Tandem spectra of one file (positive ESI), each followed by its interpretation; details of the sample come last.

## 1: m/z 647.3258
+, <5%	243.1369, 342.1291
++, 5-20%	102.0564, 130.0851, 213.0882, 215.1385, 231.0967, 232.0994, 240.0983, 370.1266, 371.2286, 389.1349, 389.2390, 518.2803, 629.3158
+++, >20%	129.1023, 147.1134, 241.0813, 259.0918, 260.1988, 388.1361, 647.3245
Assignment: Best ion formula, uncertain: C27H47N6O12+. Estimated probability 0.73. Eluted at 0.5 min.
Assigned peaks: 129.1023: C6H13N2O+; 147.1134: C6H15N2O2+; 215.1385: C10H19N2O3+; 231.0967: C9H15N2O5+; 240.0983: C10H14N3O4+; 241.0813: C10H13N2O5+; 259.0918: C10H15N2O6+; 388.1361: C15H22N3O9+; 389.2390: C17H33N4O6+; 518.2803: C22H40N5O9+ (loss of C5H7NO3); 629.3158: C27H45N6O11+ (loss of H2O); 647.3245: precursor
Possible structures for C27H46N6O12 [M+H]+ (probability): CC(C)CC(NC(=O)C(CCC(=O)O)NC(=O)C(CCC(=O)O)NC(=O)C(N)CCC(=O)O)C(=O)NC(CCCCN)C(=O)O: 0.34; CCCCC(N)C(=O)NC(CCC(=O)O)C(=O)NC(CCC(=O)O)C(=O)NC(CCC(=O)O)C(=O)NC(CCCCN)C(=O)O: 0.16; CCC(C)C(NC(=O)C(CCC(=O)O)NC(=O)C(CCC(=O)O)NC(=O)CCC(N)C(=O)O)C(=O)NC(CCCCN)C(=O)O (in silico): 0.04; none of these: 0.46

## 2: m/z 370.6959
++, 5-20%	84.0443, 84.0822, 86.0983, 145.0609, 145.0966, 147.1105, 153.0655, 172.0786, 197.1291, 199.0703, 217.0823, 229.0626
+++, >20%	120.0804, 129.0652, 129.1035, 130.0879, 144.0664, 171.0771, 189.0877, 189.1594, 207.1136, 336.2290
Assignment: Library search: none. No confident formula. Low-mass fragments fit 145.0966 C6H13N2O2+, 145.0609 C5H9N2O3+, 144.0664 C6H10NO3+, 129.0652 C5H9N2O2+, 120.0804 C8H10N+, 84.0443 C4H6NO+. Commonly read as 120.0804 (phenylalanine immonium), though other structures fit. Eluted at 0.8 min.

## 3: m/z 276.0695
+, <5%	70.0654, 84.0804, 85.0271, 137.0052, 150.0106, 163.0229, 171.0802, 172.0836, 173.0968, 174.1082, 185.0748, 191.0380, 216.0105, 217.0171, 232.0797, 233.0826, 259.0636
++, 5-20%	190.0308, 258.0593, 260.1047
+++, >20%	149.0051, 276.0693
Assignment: Ion C14H14NO3S+, likely [M+H]+ of C14H13NO3S; structure open. Estimated probability 0.78. Eluted at 1.1 min.
Assigned peaks: 70.0654: C4H8N+; 137.0052: C7H5OS+ (loss of C7H9NO2); 149.0051: C8H5OS+ (loss of C6H9NO2); 171.0802: C12H11O+ (loss of C2H3NO2S); 173.0968: C12H13O+ (loss of C2HNO2S); 216.0105: C11H6NO2S+ (loss of C3H8O); 232.0797: C13H14NOS+ (loss of CO2); 258.0593: C14H12NO2S+ (loss of H2O); 276.0693: precursor

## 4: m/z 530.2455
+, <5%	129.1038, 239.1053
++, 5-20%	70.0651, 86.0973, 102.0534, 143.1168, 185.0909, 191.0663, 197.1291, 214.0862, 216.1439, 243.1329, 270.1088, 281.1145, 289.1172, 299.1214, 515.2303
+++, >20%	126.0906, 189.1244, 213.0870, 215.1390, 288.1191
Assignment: Ion C22H36N5O10+, likely [M+H]+ of C22H35N5O10; structure open. A better scan would help confirm this. Estimated probability 0.76. Eluted at 1.5 min.
Assigned peaks: 70.0651: C4H8N+; 86.0973: C5H12N+; 126.0906: C7H12NO+; 185.0909: C6H11N5O2+•; 189.1244: C8H17N2O3+; 191.0663: C6H11N2O5+; 197.1291: C10H17N2O2+; 213.0870: C9H13N2O4+; 214.0862: C13H12NO2+; 215.1390: C10H19N2O3+; 270.1088: C11H16N3O5+; 281.1145: C13H17N2O5+; 288.1191: C11H18N3O6+
Possible structures for C22H35N5O10 [M+H]+ (probability): CCC(C)C(NC(=O)C(N)CCC(=O)O)C(=O)N1CCCC1C(=O)NC(CC(=O)O)C(=O)NCC(=O)O (in silico): 0.06; CC(C)CC(NC(=O)C(N)CCC(=O)O)C(=O)N1CCCC1C(=O)NC(CC(=O)O)C(=O)NCC(=O)O (in silico): 0.04; none of these: 0.90

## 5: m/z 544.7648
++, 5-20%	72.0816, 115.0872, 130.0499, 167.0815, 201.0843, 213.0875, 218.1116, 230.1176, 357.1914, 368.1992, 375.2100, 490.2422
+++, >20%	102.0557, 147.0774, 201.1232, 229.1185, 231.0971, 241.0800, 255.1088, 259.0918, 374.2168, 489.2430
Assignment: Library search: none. No confident formula. Low-mass fragments fit 130.0499 C5H8NO3+, 115.0872 C5H11N2O+, 102.0557 C4H8NO2+, 72.0816 C4H10N+. Eluted at 2.7 min.

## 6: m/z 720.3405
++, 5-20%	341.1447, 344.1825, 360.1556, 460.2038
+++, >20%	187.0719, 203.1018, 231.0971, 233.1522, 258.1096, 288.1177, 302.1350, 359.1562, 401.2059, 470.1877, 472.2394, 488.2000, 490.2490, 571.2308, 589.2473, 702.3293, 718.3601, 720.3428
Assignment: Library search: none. No confident formula. Precursor loses H2O to 702.3293. Eluted at 2.8 min.

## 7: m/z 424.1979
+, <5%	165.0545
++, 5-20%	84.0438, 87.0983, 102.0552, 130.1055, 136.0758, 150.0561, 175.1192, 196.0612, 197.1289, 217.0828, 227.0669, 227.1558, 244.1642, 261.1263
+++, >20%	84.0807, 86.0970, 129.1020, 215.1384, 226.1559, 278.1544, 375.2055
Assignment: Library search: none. Candidate ion formulas, none certain: C20H31N3O5P+ (score 0.13, explains 93%). Low-mass fragments fit 102.0552 C4H8NO2+, 86.0970 C5H12N+, 84.0807 C5H10N+, 84.0438 C4H6NO+. Commonly read as 86.0970 (leucine or isoleucine immonium), 84.0807 (lysine or pipecolate immonium), though other structures fit. Eluted at 2.9 min.

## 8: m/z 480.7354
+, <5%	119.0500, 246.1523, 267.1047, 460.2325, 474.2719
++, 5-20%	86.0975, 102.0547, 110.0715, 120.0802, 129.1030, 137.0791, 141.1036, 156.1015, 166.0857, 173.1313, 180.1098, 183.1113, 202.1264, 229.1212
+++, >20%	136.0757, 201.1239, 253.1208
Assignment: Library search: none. No confident formula. Low-mass fragments fit 129.1030 C6H13N2O+, 120.0802 C8H10N+, 102.0547 C4H8NO2+. Eluted at 2.9 min.

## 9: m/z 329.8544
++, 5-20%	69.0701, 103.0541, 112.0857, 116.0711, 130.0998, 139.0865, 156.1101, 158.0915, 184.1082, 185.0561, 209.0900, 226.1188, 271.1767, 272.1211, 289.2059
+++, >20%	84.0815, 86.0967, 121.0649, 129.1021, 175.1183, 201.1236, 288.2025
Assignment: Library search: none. No confident formula. Low-mass fragments fit 116.0711 C5H10NO2+, 103.0541 C8H7+, 86.0967 C5H12N+, 84.0815 C5H10N+, 69.0701 C5H9+. Commonly read as 86.0967 (leucine or isoleucine immonium), 84.0815 (lysine or pipecolate immonium), though other structures fit. Eluted at 3.0 min.

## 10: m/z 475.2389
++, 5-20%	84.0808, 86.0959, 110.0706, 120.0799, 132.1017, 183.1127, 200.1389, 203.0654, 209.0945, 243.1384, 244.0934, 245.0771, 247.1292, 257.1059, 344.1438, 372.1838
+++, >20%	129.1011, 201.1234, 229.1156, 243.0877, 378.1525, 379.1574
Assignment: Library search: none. No confident formula. Low-mass fragments fit 120.0799 C8H10N+, 110.0706 C5H8N3+, 86.0959 C5H12N+, 84.0808 C5H10N+. Eluted at 3.2 min.

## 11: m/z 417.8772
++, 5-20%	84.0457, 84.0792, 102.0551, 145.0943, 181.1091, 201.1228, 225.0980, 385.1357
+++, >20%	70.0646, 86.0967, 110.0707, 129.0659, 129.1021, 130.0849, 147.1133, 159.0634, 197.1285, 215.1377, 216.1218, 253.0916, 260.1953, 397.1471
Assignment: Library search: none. No confident formula. Low-mass fragments fit 129.0659 C5H9N2O2+, 110.0707 C5H8N3+, 102.0551 C4H8NO2+, 86.0967 C5H12N+, 70.0646 C4H8N+. Commonly read as 110.0707 (histidine immonium), 86.0967 (leucine or isoleucine immonium), 70.0646 (proline immonium), though other structures fit. Eluted at 3.4 min.

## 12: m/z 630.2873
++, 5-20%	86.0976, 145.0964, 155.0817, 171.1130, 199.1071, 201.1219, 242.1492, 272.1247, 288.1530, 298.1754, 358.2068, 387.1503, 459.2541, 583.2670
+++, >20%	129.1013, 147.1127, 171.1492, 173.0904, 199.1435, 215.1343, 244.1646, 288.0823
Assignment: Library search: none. No confident formula. Low-mass fragments fit 155.0817 C7H11N2O2+, 147.1127 C6H15N2O2+, 145.0964 C6H13N2O2+. Eluted at 3.4 min.

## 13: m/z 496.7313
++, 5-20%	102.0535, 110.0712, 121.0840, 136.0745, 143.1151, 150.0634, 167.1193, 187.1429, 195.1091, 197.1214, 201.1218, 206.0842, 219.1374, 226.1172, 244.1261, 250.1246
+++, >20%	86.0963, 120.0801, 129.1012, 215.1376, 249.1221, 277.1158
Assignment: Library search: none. No confident formula. Low-mass fragments fit 120.0801 C8H10N+, 86.0963 C5H12N+. Commonly read as 120.0801 (phenylalanine immonium), 86.0963 (leucine or isoleucine immonium), though other structures fit. Eluted at 3.4 min.

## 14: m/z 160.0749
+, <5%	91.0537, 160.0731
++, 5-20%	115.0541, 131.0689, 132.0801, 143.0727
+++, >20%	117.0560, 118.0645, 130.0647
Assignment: [M+H]+ of C10H9NO; probably Indole-3-acetaldehyde, O=CCc1c[nH]c2ccccc12 or a near isomer. Estimated probability 0.71. Eluted at 3.5 min.
Assigned peaks: 115.0541: C9H7+ (loss of CH3NO); 118.0645: C8H8N+ (loss of C2H2O); 130.0647: C9H8N+ (loss of CH2O); 132.0801: C9H10N+ (loss of CO)
Possible structures for C10H9NO [M+H]+ (probability): Indole-3-acetaldehyde, O=CCc1c[nH]c2ccccc12: 0.37; none of these: 0.63

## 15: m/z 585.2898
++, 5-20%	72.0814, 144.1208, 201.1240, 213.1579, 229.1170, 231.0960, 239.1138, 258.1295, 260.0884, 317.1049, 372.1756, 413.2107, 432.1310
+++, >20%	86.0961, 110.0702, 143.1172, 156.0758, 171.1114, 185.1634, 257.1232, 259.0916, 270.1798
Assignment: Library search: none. No confident formula. Low-mass fragments fit 86.0961 C5H12N+, 72.0814 C4H10N+. Commonly read as 86.0961 (leucine or isoleucine immonium), though other structures fit. Eluted at 3.5 min.

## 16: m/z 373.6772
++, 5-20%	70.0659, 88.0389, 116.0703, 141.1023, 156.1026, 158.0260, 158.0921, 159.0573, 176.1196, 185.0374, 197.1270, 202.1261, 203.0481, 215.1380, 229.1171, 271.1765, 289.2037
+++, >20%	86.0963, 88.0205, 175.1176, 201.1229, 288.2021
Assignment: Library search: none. No confident formula. Low-mass fragments fit 158.0921 C6H12N3O2+, 156.1026 C8H14NO2+, 116.0703 C5H10NO2+, 88.0389 C3H6NO2+, 86.0963 C5H12N+, 70.0659 C4H8N+. Commonly read as 86.0963 (leucine or isoleucine immonium), though other structures fit. Eluted at 3.5 min.

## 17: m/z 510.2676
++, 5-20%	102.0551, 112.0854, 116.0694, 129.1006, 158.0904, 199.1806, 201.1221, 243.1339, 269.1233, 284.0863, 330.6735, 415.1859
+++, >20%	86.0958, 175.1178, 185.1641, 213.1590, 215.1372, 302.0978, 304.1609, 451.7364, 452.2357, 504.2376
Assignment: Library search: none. No confident formula. Low-mass fragments fit 102.0551 C4H8NO2+, 86.0958 C5H12N+. Commonly read as 86.0958 (leucine or isoleucine immonium), though other structures fit. Eluted at 3.6 min.

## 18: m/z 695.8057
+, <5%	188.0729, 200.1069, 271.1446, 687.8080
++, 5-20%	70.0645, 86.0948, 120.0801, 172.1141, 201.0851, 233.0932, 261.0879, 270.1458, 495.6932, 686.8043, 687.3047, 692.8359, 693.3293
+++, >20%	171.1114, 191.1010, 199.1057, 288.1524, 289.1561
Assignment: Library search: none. No confident formula. Low-mass fragments fit 120.0801 C8H10N+, 70.0645 C4H8N+. Eluted at 3.6 min.

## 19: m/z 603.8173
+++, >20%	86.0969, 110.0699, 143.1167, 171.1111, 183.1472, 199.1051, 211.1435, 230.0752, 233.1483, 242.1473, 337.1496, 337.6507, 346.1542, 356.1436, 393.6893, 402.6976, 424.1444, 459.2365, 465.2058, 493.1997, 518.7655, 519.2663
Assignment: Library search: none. No confident formula. Low-mass fragments fit 86.0969 C5H12N+. Commonly read as 86.0969 (leucine or isoleucine immonium), though other structures fit. Eluted at 3.6 min.

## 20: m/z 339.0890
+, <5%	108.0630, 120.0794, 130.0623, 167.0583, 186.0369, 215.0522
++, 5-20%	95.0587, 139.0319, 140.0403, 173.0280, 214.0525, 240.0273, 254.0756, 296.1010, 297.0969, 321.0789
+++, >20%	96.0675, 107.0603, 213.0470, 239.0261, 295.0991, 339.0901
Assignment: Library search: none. No confident formula. Precursor loses H2O to 321.0789, CO2 to 295.0991. Low-mass fragments fit 107.0603 C6H7N2+. Eluted at 3.6 min.

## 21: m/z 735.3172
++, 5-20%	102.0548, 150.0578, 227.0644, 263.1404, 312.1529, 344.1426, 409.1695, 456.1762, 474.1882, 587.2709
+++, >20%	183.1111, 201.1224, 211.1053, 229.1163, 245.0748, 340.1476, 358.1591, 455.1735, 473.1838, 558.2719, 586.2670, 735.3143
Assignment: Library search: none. No confident formula. Low-mass fragments fit 102.0548 C4H8NO2+. Eluted at 3.7 min.

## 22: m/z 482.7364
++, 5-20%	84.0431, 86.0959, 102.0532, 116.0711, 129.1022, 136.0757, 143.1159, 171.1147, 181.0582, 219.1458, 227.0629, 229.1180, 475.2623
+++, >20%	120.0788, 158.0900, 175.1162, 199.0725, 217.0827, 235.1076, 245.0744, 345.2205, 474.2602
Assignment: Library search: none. No confident formula. Low-mass fragments fit 116.0711 C5H10NO2+, 86.0959 C5H12N+. Commonly read as 86.0959 (leucine or isoleucine immonium), though other structures fit. Eluted at 3.7 min.

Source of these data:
Source given for the study: food metagenome
MS platform: maXis
This injection: material: turkey; method: C18 reversed-phase UHPLC, maXis Impact, positive mode; extract: ethanol
Data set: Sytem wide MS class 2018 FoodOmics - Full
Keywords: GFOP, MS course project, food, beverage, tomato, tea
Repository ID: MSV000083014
